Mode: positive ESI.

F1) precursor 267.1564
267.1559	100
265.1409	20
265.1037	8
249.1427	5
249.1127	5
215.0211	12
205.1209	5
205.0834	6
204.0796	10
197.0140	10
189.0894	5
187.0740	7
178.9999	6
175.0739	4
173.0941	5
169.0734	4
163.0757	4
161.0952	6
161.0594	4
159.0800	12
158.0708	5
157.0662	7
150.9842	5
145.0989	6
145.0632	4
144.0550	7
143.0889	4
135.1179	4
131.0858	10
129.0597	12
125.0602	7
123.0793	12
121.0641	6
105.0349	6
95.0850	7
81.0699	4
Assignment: Best ion formula, uncertain: C15H23O4+. This scan alone may not settle the call. Elutes at 3.2 min.

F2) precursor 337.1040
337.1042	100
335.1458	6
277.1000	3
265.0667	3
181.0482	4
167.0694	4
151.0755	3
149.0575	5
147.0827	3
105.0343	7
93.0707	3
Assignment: Likely Diethylene glycol dibenzoate, O=C(OCCOCCOC(=O)c1ccccc1)c1ccccc1 (C18H18O5, [M+Na]+). Elutes at 3.2 min.
Peak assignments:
- 337.1042: precursor
- 167.0694: C9H11O3+ (piece *OCCOC(=O)c1ccccc1)
- 151.0755: C9H11O2+ (piece *CCOC(=O)c1ccccc1)
- 105.0343: C7H5O+ benzoyl
- 93.0707: C7H9+
Structure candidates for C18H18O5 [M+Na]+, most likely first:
- Diethylene glycol dibenzoate, O=C(OCCOCCOC(=O)c1ccccc1)c1ccccc1: 0.77
- none of these: 0.23

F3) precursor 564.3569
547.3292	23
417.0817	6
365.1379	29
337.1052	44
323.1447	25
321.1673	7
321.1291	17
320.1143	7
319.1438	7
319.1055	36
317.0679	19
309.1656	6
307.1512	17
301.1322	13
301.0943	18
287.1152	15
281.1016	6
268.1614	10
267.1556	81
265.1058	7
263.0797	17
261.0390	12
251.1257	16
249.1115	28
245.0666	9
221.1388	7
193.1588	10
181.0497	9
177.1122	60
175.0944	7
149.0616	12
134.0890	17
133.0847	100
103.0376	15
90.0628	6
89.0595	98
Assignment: Likely dodecaethylene glycol, OCCOCCOCCOCCOCCOCCOCCOCCOCCOCCOCCOCCO (C24H50O13, [M+NH4]+). Elutes at 3.3 min.
Peak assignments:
- 547.3292: C24H51O13+ (loss of NH3)
- 320.1143: C9H22NO11+
- 307.1512: C17H23O5+
- 281.1016: C14H17O6+
- 267.1556: C15H23O4+
- 265.1058: C14H17O5+
- 251.1257: C14H19O4+
- 249.1115: C14H17O4+
- 245.0666: C10H13O7+
- 221.1388: C10H21O5+ (piece *CCOCCOCCOCCOCCO)
- 193.1588: C13H21O+
- 181.0497: C9H9O4+
- 177.1122: C8H17O4+ (piece *CCOCCOCCOCCO)
- 175.0944: C8H15O4+
- 133.0847: C6H13O3+ (piece *CCOCCOCCO)
- 103.0376: C4H7O3+
- 89.0595: C4H9O2+ (piece *CCOCCO)
Structure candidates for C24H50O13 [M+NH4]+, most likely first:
- dodecaethylene glycol, OCCOCCOCCOCCOCCOCCOCCOCCOCCOCCOCCOCCO: 0.81
- none of these: 0.19

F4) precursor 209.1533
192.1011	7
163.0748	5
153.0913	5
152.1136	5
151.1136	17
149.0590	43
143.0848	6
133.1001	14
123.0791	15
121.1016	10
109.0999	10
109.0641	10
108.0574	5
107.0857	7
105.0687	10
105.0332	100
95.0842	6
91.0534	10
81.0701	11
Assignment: C13H21O2+; most likely C13H20O2 as [M+H]+. No structure assigned. Elutes at 3.4 min.
Peak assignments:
- 153.0913: C9H13O2+ (loss of C4H8)
- 143.0848: C11H11+ (loss of C2H10O2)
- 133.1001: C10H13+ (loss of C3H8O2)
- 123.0791: C8H11O+ (loss of C5H10O)
- 121.1016: C9H13+ (loss of C4H8O2)
- 109.0999: C8H13+ (loss of C5H8O2)
- 109.0641: C7H9O+ (loss of C6H12O)
- 107.0857: C8H11+ (loss of C5H10O2)
- 105.0687: C8H9+ (loss of C5H12O2)
- 105.0332: C7H5O+ (loss of C6H16O)
- 95.0842: C7H11+ (loss of C6H10O2)
- 91.0534: C7H7+ (loss of C6H14O2)
- 81.0701: C6H9+ (loss of C7H12O2)
Structure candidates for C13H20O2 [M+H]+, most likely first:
- CC(=O)C=CC12OC1(C)CCCC2(C)C: 0.12
- CC1=CC(=O)CC(C)(C)C1C=CC(C)O: 0.06
- none of these: 0.82

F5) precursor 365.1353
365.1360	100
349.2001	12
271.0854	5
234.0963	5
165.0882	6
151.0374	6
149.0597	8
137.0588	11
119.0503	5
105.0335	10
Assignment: Best ion formula, uncertain: C20H22NaO5+. This scan alone may not settle the call. Elutes at 3.5 min.
Peak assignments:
- 365.1360: precursor
- 165.0882: C8H14NaO2+
- 149.0597: C9H9O2+
- 119.0503: C8H7O+
- 105.0335: C7H5O+

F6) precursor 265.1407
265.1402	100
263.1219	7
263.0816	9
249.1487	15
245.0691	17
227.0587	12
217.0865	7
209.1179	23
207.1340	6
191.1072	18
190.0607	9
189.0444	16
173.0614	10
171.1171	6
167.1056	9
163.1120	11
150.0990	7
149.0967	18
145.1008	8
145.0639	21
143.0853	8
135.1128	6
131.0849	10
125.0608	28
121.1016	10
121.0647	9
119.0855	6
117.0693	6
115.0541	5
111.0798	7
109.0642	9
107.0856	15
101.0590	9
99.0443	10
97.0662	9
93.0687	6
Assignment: C13H22NaO4+; most likely C13H22O4 as [M+Na]+. No structure assigned. This scan alone may not settle the call. Elutes at 3.6 min.
Peak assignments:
- 265.1402: precursor
- 209.1179: C12H17O3+ (loss of CH5NaO)
- 207.1340: C11H20NaO2+ (loss of C2H2O2)
- 191.1072: C12H15O2+ (loss of CH7NaO2)
- 171.1171: C13H15+ (loss of H7NaO4)
- 163.1120: C11H15O+ (loss of C2H7NaO3)
- 149.0967: C10H13O+ (loss of C3H9NaO3)
- 145.1008: C11H13+ (loss of C2H9NaO4)
- 143.0853: C11H11+ (loss of C2H11NaO4)
- 131.0849: C10H11+ (loss of C3H11NaO4)
- 125.0608: C7H9O2+ (loss of C6H13NaO2)
- 121.1016: C9H13+ (loss of C4H9NaO4)
- 121.0647: C8H9O+ (loss of C5H13NaO3)
- 119.0855: C9H11+ (loss of C4H11NaO4)
- 117.0693: C9H9+ (loss of C4H13NaO4)
- 115.0541: C9H7+ (loss of C4H15NaO4)
- 111.0798: C7H11O+ (loss of C6H11NaO3)
- 109.0642: C7H9O+ (loss of C6H13NaO3)
- 107.0856: C8H11+ (loss of C5H11NaO4)
- 101.0590: C5H9O2+ (loss of C8H13NaO2)
- 99.0443: C5H7O2+ (loss of C8H15NaO2)
- 97.0662: C6H9O+ (loss of C7H13NaO3)

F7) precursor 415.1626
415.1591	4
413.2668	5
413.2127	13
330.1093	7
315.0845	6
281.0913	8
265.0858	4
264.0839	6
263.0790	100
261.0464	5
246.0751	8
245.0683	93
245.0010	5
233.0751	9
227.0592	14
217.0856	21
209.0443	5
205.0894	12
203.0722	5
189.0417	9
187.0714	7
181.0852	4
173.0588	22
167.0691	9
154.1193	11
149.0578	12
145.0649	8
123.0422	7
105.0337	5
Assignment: Reads as metal adduct ion. Elutes at 3.6 min.

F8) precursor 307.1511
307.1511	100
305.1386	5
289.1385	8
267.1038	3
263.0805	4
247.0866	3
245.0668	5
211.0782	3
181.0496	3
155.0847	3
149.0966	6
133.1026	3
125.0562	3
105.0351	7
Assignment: C15H24NaO5+; most likely C15H24O5 as [M+Na]+. No structure assigned. This scan alone may not settle the call. Elutes at 3.6 min.
Peak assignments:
- 307.1511: precursor
- 289.1385: C15H22NaO4+ (loss of H2O)
- 181.0496: C9H9O4+ (loss of C6H15NaO)
- 155.0847: C12H11+ (loss of C3H13NaO5)
- 149.0966: C10H13O+ (loss of C5H11NaO4)
- 133.1026: C10H13+ (loss of C5H11NaO5)
- 125.0562: C5H10NaO2+ (loss of C10H14O3)
- 105.0351: C7H5O+
Structure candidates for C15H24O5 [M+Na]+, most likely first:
- CC1(C)OOC2(O)CC(C)(O)C3CCC(C)(O)C3C=C12: 0.10
- Dihydroartemisinin, CC1CCC2C(C)C(O)OC3OC4(C)CCC1C32OO4: 0.06
- none of these: 0.84

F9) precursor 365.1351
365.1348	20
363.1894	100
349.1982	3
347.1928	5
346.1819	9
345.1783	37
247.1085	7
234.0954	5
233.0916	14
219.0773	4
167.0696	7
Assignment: Best ion formula, uncertain: C20H22NaO5+. This scan alone may not settle the call. Some main peaks are unassigned, so the spectrum may be mixed. Elutes at 3.6 min.

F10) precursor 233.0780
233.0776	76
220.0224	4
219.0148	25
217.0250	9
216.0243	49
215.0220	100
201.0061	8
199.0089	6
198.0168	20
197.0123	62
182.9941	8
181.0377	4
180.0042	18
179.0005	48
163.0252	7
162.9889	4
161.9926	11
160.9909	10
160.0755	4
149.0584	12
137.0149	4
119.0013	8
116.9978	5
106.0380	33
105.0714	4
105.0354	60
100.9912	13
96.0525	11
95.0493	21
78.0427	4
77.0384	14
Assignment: Composition C11H14NaO4+; not identified further. This ion alone may not settle the call. Some main peaks are unassigned, so the spectrum may be mixed. Elutes at 3.7 min.

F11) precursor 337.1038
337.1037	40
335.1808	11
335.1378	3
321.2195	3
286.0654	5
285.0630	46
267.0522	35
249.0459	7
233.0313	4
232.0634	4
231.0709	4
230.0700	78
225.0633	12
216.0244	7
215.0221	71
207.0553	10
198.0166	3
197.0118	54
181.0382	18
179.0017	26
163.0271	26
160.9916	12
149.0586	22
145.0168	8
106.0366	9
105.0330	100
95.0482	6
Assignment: Likely Diethylene glycol dibenzoate, O=C(OCCOCCOC(=O)c1ccccc1)c1ccccc1 (C18H18O5, [M+Na]+). Some main peaks are unassigned, so the spectrum may be mixed. Elutes at 3.8 min.

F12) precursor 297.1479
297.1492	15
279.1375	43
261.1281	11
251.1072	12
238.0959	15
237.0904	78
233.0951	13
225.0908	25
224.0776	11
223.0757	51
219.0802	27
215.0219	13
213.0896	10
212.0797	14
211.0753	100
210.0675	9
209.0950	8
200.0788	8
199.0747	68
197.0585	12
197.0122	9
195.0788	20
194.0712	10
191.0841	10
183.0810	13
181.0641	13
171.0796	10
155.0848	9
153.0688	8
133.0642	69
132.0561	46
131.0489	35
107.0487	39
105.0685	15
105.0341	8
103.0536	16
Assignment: C19H21O3+; most likely C19H20O3 as [M+H]+. No structure assigned. Elutes at 3.8 min.
Peak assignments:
- 297.1492: precursor
- 279.1375: C19H19O2+ (loss of H2O)
- 261.1281: C19H17O+ (loss of 2 H2O)
- 251.1072: C17H15O2+ (loss of C2H6O)
- 237.0904: C16H13O2+ (loss of C3H8O)
- 233.0951: C17H13O+ (loss of C2H8O2)
- 225.0908: C15H13O2+ (loss of C4H8O)
- 223.0757: C15H11O2+ (loss of C4H10O)
- 219.0802: C16H11O+ (loss of C3H10O2)
- 213.0896: C14H13O2+ (loss of C5H8O)
- 211.0753: C14H11O2+ (loss of C5H10O)
- 209.0950: C15H13O+ (loss of C4H8O2)
- 199.0747: C13H11O2+ (loss of C6H10O)
- 197.0585: C13H9O2+ (loss of C6H12O)
- 195.0788: C14H11O+ (loss of C5H10O2)
- 191.0841: C15H11+ (loss of C4H10O3)
- 183.0810: C13H11O+ (loss of C6H10O2)
- 181.0641: C13H9O+ (loss of C6H12O2)
- 171.0796: C12H11O+ (loss of C7H10O2)
- 155.0848: C12H11+ (loss of C7H10O3)
- 153.0688: C12H9+ (loss of C7H12O3)
- 133.0642: C9H9O+ (loss of C10H12O2)
- 131.0489: C9H7O+ (loss of C10H14O2)
- 107.0487: C7H7O+ (loss of C12H14O2)
- 105.0685: C8H9+ (loss of C11H12O3)
- 105.0341: C7H5O+ (loss of C12H16O2)
- 103.0536: C8H7+ (loss of C11H14O3)

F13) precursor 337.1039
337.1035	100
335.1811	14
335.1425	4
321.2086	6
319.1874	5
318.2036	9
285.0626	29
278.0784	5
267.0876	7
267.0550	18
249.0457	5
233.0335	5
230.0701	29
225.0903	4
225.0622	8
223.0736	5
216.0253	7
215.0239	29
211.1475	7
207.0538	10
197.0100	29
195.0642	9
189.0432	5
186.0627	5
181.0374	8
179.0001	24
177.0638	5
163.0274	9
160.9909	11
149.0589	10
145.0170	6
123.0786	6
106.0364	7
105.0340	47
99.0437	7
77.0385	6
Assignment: Likely Diethylene glycol dibenzoate, O=C(OCCOCCOC(=O)c1ccccc1)c1ccccc1 (C18H18O5, [M+Na]+). Elutes at 3.8 min.

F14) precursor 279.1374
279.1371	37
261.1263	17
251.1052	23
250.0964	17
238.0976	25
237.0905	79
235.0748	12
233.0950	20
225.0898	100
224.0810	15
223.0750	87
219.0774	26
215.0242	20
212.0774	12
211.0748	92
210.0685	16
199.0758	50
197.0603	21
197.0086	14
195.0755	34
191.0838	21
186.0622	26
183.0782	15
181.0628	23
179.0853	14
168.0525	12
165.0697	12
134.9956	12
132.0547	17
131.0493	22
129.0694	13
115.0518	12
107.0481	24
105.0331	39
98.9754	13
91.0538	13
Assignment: C19H19O2+; most likely C19H18O2 as [M+H]+. No structure assigned. Elutes at 3.8 min.
Peak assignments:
- 279.1371: precursor
- 261.1263: C19H17O+ (loss of H2O)
- 251.1052: C17H15O2+ (loss of C2H4)
- 237.0905: C16H13O2+ (loss of C3H6)
- 235.0748: C16H11O2+ (loss of C3H8)
- 233.0950: C17H13O+ (loss of C2H6O)
- 225.0898: C15H13O2+ (loss of C4H6)
- 223.0750: C15H11O2+ (loss of C4H8)
- 219.0774: C16H11O+ (loss of C3H8O)
- 211.0748: C14H11O2+ (loss of C5H8)
- 199.0758: C13H11O2+ (loss of C6H8)
- 197.0603: C13H9O2+ (loss of C6H10)
- 191.0838: C15H11+ (loss of C4H8O2)
- 183.0782: C13H11O+ (loss of C6H8O)
- 181.0628: C13H9O+ (loss of C6H10O)
- 179.0853: C14H11+ (loss of C5H8O2)
- 165.0697: C13H9+ (loss of C6H10O2)
- 131.0493: C9H7O+ (loss of C10H12O)
- 129.0694: C10H9+ (loss of C9H10O2)
- 107.0481: C7H7O+ (loss of C12H12O)
- 105.0331: C7H5O+ (loss of C12H14O)
- 91.0538: C7H7+ (loss of C12H12O2)
Structure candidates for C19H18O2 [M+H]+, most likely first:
- Oc1ccc2cc1-c1cc(ccc1O)CCC=CC=CC2: 0.26
- Oc1ccc2cc1Oc1ccc(cc1)CCC=CC=CC2: 0.04
- none of these: 0.70

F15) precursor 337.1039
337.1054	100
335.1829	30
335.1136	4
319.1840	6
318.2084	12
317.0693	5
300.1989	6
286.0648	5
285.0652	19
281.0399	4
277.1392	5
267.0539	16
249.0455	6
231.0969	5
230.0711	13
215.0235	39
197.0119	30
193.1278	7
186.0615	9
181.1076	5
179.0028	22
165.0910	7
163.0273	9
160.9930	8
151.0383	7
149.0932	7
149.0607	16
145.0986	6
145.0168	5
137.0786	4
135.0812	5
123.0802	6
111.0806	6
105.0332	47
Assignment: Best ion formula, uncertain: C18H18NaO5+. This scan alone may not settle the call. Elutes at 3.8 min.

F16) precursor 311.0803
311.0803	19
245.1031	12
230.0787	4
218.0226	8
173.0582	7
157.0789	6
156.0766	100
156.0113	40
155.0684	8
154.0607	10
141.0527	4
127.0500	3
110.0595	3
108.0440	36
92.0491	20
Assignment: Likely Sulfadimethoxine, COc1cc(NS(=O)(=O)c2ccc(N)cc2)nc(OC)n1 (C12H14N4O4S, [M+H]+). Class: Benzene and substituted derivatives. Elutes at 3.9 min.
Peak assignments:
- 311.0803: precursor
- 245.1031: C12H13N4O2+ (loss of H2O2S)
- 218.0226: C6H8N3O4S+ (piece *S(=O)(=O)Nc1cc(OC)nc(OC)n1)
- 156.0766: C6H10N3O2+ (piece *Nc1cc(OC)nc(OC)n1)
- 156.0113: C6H6NO2S+ (piece *S(=O)(=O)c1ccc(N)cc1)
- 154.0607: C6H8N3O2+ (piece *Nc1cc(OC)nc(OC)n1)
- 108.0440: C6H6NO+
- 92.0491: C6H6N+ (piece *c1ccc(N)cc1)
Structure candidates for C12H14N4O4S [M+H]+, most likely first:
- Sulfadimethoxine, COc1cc(NS(=O)(=O)c2ccc(N)cc2)nc(OC)n1: 0.79
- sulphamoprine, COc1cc(OC)nc(NS(=O)(=O)c2ccc(N)cc2)n1: 0.09
- Sulfadoxine, COc1ncnc(NS(=O)(=O)c2ccc(N)cc2)c1OC: 0.05
- none of these: 0.07

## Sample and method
Organism or sample type: Homo sapiens
MS platform: maXis
Preparation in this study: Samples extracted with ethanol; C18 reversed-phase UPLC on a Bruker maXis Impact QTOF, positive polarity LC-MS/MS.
Clinical group: healthy late preterm infant
Material: oral cavity swab
Method: C18 RP-UPLC maXis Impact positive mode
